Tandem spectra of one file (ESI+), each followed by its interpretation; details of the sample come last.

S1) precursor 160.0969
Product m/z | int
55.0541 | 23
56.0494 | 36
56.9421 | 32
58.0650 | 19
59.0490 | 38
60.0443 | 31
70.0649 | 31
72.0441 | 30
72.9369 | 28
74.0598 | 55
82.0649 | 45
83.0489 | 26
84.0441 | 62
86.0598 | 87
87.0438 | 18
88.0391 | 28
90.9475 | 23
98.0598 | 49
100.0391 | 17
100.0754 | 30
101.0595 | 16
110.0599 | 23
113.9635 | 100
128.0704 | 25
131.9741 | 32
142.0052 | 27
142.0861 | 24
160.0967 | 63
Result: Mass differences fit H2O to 142.0861, CH4O to 128.0704, C2H4O2 to 100.0754. Low-mass fragments fit 142.0861 C7H12NO2+, 128.0704 C6H10NO2+, 101.0595 C5H9O2+, 100.0754 C5H10NO+, 100.0391 C4H6NO2+, 98.0598 C5H8NO+, 88.0391 C3H6NO2+, 87.0438 C4H7O2+, 86.0598 C4H8NO+, 84.0441 C4H6NO+, 83.0489 C5H7O+, 82.0649 C5H8N+, 74.0598 C3H8NO+, 72.0441 C3H6NO+, 70.0649 C4H8N+, 60.0443 C2H6NO+, 59.0490 C3H7O+, 58.0650 C3H8N+, 56.0494 C3H6N+, 55.0541 C4H7+. Possible markers: 84.0441 (glutamate or glutamine fragment), 70.0649 (proline immonium). No confident formula. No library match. Observed at 62 s.

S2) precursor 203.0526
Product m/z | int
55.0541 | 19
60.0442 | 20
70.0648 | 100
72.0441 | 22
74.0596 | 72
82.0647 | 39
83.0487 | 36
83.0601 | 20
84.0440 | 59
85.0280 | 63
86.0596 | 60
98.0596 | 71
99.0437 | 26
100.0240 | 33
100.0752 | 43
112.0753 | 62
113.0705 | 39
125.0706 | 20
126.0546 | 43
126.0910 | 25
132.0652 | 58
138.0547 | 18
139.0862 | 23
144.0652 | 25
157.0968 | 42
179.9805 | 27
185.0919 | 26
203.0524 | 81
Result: Low-mass fragments fit 138.0547 C7H8NO2+, 126.0546 C6H8NO2+, 98.0596 C5H8NO+, 84.0440 C4H6NO+, 83.0601 C4H7N2+, 83.0487 C5H7O+, 82.0647 C5H8N+, 72.0441 C3H6NO+, 60.0442 C2H6NO+. Possible markers: 84.0440 (glutamate or glutamine fragment). No confident formula. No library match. Observed at 38 s.

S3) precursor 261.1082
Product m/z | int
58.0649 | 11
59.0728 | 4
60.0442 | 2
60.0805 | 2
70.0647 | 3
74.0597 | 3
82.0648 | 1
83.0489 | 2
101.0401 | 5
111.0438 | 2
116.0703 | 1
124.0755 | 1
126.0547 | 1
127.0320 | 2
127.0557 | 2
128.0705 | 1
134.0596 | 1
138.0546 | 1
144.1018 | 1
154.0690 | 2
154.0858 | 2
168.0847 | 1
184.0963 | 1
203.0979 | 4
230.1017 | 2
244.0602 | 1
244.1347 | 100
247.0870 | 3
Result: Composition C10H17N2O6+; not identified further. This scan alone may not settle the call. Much of the strong signal is not assigned to this ion. Observed at 40 s.

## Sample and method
Acquired on: Orbitrap Fusion Lumos
Sample metadata: material: algal extract mixed with marine dissolved organic matter; method: positive mode, MS2, Orbitrap Fusion Lumos
Data set: DOM LCMS-Interlab Study 2021 Lab5, version 2
Repository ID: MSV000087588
